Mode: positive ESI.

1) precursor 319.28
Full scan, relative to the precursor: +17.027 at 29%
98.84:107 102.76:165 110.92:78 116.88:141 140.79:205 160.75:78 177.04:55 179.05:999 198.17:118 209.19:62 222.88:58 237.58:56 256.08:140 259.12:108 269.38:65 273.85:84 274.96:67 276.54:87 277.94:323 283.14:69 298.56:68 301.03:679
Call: Tentative composition C18H39O4+. This spectrum alone may not be enough to confirm it. tR 2759 s. Energy setting: 35.

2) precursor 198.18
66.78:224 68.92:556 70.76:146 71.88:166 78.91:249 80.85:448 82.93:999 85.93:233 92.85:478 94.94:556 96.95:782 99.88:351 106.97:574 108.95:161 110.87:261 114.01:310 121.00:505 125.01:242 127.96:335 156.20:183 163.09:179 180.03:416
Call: Tentative composition C12H24NO+. This spectrum alone may not be enough to confirm it. The spectrum may be mixed. tR 2770 s. Energy setting: 35.

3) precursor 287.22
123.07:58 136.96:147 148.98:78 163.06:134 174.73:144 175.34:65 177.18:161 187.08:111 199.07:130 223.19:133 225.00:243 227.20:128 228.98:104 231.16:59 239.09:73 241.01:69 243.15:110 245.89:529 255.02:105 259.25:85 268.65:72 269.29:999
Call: Tentative composition C16H31O4+. This spectrum alone may not be enough to confirm it. tR 2773 s. Energy setting: 35.

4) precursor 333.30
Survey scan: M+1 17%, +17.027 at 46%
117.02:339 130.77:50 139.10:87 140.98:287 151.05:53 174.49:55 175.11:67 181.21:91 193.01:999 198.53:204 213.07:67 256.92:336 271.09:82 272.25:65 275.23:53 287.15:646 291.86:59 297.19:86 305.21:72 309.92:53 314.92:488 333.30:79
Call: Tentative composition C19H41O4+. This spectrum alone may not be enough to confirm it. tR 2774 s. Energy setting: 35.

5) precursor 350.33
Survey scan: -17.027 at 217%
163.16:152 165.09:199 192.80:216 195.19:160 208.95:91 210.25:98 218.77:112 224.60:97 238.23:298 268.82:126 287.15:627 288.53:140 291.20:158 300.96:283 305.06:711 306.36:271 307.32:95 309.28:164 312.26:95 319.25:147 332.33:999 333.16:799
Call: Tentative composition C19H44NO4+. This spectrum alone may not be enough to confirm it. tR 2776 s. Energy setting: 35.

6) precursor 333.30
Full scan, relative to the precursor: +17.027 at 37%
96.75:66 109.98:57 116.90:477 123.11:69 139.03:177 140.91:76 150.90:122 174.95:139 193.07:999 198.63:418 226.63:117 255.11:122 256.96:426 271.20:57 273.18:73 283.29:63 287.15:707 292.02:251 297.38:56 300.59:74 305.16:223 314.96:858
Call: Tentative composition C19H41O4+. This spectrum alone may not be enough to confirm it. tR 2777 s. Energy setting: 35.

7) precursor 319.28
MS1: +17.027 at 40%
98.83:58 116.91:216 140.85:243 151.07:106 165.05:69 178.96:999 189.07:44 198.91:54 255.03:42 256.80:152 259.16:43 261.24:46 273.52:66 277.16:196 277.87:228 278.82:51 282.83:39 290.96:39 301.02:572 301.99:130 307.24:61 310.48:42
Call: Tentative composition C18H39O4+. This spectrum alone may not be enough to confirm it. tR 2782 s. Energy setting: 35.

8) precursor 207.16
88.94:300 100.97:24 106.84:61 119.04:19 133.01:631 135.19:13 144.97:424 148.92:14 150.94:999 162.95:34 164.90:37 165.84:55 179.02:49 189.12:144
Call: Tentative composition C10H23O4+. This spectrum alone may not be enough to confirm it. tR 2782 s. Energy setting: 35.

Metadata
Acquired on: LTQ-FT (Thermo Fisher Scientific)
Run details: blank or medium control
Study: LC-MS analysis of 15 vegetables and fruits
